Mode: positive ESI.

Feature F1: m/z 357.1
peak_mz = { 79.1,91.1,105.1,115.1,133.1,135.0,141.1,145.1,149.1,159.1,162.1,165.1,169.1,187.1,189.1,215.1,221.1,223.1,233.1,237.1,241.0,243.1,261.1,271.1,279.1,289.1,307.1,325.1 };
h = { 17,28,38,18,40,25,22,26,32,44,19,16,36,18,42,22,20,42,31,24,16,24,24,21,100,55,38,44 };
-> Best ion formula, uncertain: C16H21O9+. Another ion of the same compound would help confirm this. Estimated probability 0.55. It comes off at 112 s.

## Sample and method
MS platform: Maxis II HD Bruker q-TOF
Sample: run type: standard
Dataset: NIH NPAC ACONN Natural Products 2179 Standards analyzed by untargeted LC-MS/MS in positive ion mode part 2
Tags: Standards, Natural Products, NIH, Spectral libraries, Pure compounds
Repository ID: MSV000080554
